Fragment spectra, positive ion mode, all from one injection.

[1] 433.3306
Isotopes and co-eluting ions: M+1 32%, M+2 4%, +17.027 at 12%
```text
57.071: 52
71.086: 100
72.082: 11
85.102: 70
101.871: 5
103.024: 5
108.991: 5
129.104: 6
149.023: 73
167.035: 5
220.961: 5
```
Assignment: Ion C27H45O4+, likely [M+H]+ of C27H44O4; structure open. Class: Benzene and substituted derivatives. Eluted at 5.1 min. CE 30.
Candidates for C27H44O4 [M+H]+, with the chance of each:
CC(C)CCCCCCCOC(=O)c1ccccc1C(=O)OCCCCCCC(C)C (14%)
2-O-decyl 1-O-nonyl benzene-1,2-dicarboxylate, CCCCCCCCCCOC(=O)c1ccccc1C(=O)OCCCCCCCCC (9%)
not listed (77%)
Peak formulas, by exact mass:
m/z 57.071 C4H9+
m/z 71.086 C5H11+
m/z 85.102 C6H13+
m/z 149.023 C8H5O3+
m/z 167.035 C8H7O4+

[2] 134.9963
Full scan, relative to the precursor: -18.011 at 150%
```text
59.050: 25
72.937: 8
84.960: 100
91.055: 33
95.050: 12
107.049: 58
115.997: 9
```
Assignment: No confident match or formula. Eluted at 5.2 min. CE 30.

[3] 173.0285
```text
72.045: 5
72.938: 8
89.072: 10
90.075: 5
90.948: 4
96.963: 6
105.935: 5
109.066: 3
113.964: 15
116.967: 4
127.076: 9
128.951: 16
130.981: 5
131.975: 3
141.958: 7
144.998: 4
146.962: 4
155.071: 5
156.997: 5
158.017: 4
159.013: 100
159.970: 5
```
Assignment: Reads as inorganic or metal-containing ion. Eluted at 5.2 min. CE 30.

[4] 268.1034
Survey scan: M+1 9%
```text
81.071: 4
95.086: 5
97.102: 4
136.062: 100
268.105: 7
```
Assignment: [M+H]+ of C10H13N5O4; probably Adenosine, Nc1ncnc2c1ncn2C1OC(CO)C(O)C1O or a near isomer. Class: Purine nucleosides. Eluted at 5.2 min. CE 30.
Candidates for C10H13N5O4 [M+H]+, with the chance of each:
Adenosine, Nc1ncnc2c1ncn2C1OC(CO)C(O)C1O (40%)
not listed (60%)
Peak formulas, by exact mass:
m/z 95.086 C7H11+ (C3H3N5O4 lost)
m/z 136.062 C5H6N5+ (C5H8O4 lost)
m/z 268.105 C10H14N5O4+ (precursor)

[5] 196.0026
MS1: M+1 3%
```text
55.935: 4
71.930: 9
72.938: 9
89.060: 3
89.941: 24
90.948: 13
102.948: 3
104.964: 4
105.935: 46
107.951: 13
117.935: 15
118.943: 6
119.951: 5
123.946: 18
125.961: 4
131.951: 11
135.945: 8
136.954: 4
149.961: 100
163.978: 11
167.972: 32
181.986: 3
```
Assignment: Reads as inorganic or metal-containing ion. Eluted at 5.2 min. CE 30.

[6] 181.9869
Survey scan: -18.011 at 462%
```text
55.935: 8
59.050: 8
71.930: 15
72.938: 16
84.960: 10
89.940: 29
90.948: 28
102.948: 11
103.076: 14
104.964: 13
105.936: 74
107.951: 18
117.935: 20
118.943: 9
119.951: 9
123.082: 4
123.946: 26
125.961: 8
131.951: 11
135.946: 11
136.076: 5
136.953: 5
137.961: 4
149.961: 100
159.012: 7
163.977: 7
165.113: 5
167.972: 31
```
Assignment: Reads as inorganic or metal-containing ion. Eluted at 5.2 min. CE 30.

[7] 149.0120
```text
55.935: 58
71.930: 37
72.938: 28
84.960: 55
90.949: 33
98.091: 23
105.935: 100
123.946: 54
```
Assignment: Reads as inorganic or metal-containing ion. Eluted at 5.2 min. CE 30.

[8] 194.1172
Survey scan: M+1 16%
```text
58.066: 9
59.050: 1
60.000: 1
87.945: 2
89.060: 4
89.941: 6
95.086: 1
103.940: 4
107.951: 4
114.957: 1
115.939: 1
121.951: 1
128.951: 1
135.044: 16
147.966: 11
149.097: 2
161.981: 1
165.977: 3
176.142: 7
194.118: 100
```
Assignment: Best ion formula, uncertain: C11H16NO2+. Eluted at 5.2 min. CE 30.

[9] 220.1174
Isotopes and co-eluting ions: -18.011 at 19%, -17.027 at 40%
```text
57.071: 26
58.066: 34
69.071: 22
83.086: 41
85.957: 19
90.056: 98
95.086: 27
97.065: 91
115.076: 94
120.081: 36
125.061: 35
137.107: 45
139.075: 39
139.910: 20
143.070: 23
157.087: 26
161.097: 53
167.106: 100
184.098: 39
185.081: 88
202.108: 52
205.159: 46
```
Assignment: The ion is C9H18NO5+. Eluted at 5.2 min. CE 30.
Candidates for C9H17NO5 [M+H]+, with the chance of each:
pantothenic acid, CC(C)(CO)C(O)C(=O)NCCC(=O)O (22%)
not listed (78%)
Peak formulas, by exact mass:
m/z 57.071 C4H9+ (C5H9NO5 lost)
m/z 58.066 C3H8N+ (C6H10O5 lost)
m/z 69.071 C5H9+ (C4H9NO5 lost)
m/z 83.086 C6H11+ (C3H7NO5 lost)
m/z 90.056 C3H8NO2+ (C6H10O3 lost)
m/z 95.086 C7H11+ (C2H7NO5 lost)
m/z 97.065 C6H9O+ (C3H9NO4 lost)
m/z 115.076 C6H11O2+ (C3H7NO3 lost)
m/z 120.081 C8H10N+ (CH8O5 lost)
m/z 125.061 C7H9O2+ (C2H9NO3 lost)
m/z 139.075 C8H11O2+ (CH7NO3 lost)
m/z 143.070 C7H11O3+ (C2H7NO2 lost)
m/z 157.087 C8H13O3+ (CH5NO2 lost)
m/z 184.098 C9H14NO3+ (2 H2O lost)
m/z 185.081 C9H13O4+ (H2O + NH3 lost)
m/z 202.108 C9H16NO4+ (H2O lost)

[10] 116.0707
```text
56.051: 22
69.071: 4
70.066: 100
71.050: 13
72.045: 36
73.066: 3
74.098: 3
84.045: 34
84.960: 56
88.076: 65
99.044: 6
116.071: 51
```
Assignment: Ion C5H10NO2+, likely [M+H]+ of C5H9NO2; structure open. Eluted at 5.2 min. CE 30.
Peak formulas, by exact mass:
m/z 56.051 C3H6N+ (C2H4O2 lost)
m/z 70.066 C4H8N+ (CH2O2 lost)
m/z 71.050 C4H7O+ (CH3NO lost)
m/z 72.045 C3H6NO+ (C2H4O lost)
m/z 84.045 C4H6NO+ (CH4O lost)
m/z 88.076 C4H10NO+ (CO lost)
m/z 99.044 C5H7O2+ (NH3 lost)
m/z 116.071 C5H10NO2+ (precursor)

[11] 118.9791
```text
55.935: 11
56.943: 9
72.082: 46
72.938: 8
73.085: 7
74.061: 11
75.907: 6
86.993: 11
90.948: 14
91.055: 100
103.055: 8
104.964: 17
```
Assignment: Reads as inorganic or metal-containing ion. This scan alone may not settle the call. Eluted at 5.2 min. CE 30.

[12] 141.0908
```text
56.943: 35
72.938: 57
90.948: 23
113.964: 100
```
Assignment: Best ion formula, uncertain: C8H13O2+. Some main peaks are unassigned, so the spectrum may be mixed. Eluted at 5.2 min. CE 30.

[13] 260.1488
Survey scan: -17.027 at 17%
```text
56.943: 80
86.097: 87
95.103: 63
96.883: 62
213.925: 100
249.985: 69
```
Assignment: Best ion formula, uncertain: C12H22NO5+. This scan alone may not settle the call. Some main peaks are unassigned, so the spectrum may be mixed. Eluted at 5.2 min. CE 30.

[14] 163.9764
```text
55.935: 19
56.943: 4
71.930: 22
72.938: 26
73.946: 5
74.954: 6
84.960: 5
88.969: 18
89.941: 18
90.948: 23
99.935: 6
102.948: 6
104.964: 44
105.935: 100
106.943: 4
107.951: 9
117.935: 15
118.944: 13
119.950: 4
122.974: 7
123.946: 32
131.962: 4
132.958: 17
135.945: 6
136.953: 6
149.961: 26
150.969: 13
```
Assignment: Reads as inorganic or metal-containing ion. Eluted at 5.2 min. CE 30.

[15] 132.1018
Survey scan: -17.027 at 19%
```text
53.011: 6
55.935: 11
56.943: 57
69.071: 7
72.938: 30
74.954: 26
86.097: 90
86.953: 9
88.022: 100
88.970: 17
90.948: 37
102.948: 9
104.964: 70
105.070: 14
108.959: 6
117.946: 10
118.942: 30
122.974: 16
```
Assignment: The ion is C6H14NO2+. Some main peaks are unassigned, so the spectrum may be mixed. Eluted at 5.3 min. CE 30.

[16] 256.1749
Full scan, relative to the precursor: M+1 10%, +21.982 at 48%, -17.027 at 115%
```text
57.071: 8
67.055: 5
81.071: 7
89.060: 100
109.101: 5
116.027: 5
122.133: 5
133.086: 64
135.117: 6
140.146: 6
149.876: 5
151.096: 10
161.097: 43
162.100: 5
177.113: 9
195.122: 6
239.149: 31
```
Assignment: Tentatively pentaethylene glycol, OCCOCCOCCOCCOCCO (C10H22O6, [M+NH4]+). Class: Organooxygen compounds. Eluted at 5.3 min. CE 30.
Candidates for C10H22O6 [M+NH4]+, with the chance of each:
pentaethylene glycol, OCCOCCOCCOCCOCCO (65%)
not listed (35%)
Peak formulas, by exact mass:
m/z 57.071 C4H9+ (C6H17NO6 lost)
m/z 67.055 C5H7+ (C5H19NO6 lost)
m/z 81.071 C6H9+ (C4H17NO6 lost)
m/z 89.060 C4H9O2+ (C6H17NO4 lost)
m/z 109.101 C8H13+ (C2H13NO6 lost)
m/z 133.086 C6H13O3+ (C4H13NO3 lost)
m/z 177.113 C8H17O4+ (C2H9NO2 lost)

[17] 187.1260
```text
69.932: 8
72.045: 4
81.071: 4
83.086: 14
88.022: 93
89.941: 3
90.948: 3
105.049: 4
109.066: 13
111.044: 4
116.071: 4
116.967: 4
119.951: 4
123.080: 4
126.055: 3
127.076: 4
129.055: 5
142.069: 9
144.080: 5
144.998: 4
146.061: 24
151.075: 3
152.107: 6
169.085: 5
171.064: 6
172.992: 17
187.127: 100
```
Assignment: Ion C9H19N2S+, likely [M+H]+ of C9H18N2S; structure open. Eluted at 5.3 min. CE 30.
Candidates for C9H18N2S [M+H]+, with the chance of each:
3-cyclohexyl-1,1-dimethylthiourea, CN(C)C(=S)NC1CCCCC1 (45%)
not listed (55%)
Peak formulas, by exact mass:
m/z 81.071 C6H9+ (C3H10N2S lost)
m/z 83.086 C6H11+ (C3H8N2S lost)
m/z 88.022 C3H6NS+ (C6H13N lost)
m/z 105.049 C3H9N2S+ (C6H10 lost)
m/z 142.069 C7H12NS+ (C2H7N lost)
m/z 187.127 C9H19N2S+ (precursor)

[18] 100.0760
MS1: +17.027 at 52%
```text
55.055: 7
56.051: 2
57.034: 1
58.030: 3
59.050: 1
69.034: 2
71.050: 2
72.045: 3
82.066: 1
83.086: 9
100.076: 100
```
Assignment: Mass differences fit C2H4 to 72.045, CH5N to 69.034, C3H6 to 58.030, CH3NO to 55.055. Low-mass fragments fit 72.045 C3H6NO+, 71.050 C4H7O+, 69.034 C4H5O+, 59.050 C3H7O+. Eluted at 5.3 min. CE 30.

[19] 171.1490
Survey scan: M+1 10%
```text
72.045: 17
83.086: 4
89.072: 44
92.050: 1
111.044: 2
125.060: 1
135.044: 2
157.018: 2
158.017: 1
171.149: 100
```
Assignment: Tentatively 3-Cyclohexyl-1,1-dimethylurea, CN(C)C(=O)NC1CCCCC1 (C9H18N2O, [M+H]+). Eluted at 5.3 min. CE 30.
Candidates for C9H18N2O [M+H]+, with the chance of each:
3-Cyclohexyl-1,1-dimethylurea, CN(C)C(=O)NC1CCCCC1 (65%)
not listed (35%)
Peak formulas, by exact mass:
m/z 72.045 C3H6NO+ (C6H13N lost)
m/z 83.086 C6H11+ (C3H8N2O lost)
m/z 89.072 C3H9N2O+ (C6H10 lost)
m/z 171.149 C9H19N2O+ (precursor)

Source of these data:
Sample origin: Homo sapiens
MS platform: Agilent 6545 QTOF
Extract: 80% methanol
Material: breast cancer cells
Genotype: KDM2B knockdown (shKDM2B)
Strain: MDA-MB-231
Sample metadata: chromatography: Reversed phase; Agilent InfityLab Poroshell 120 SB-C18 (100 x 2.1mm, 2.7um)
Study: Transcriptional regulation of amino acid metabolism by KDM2B
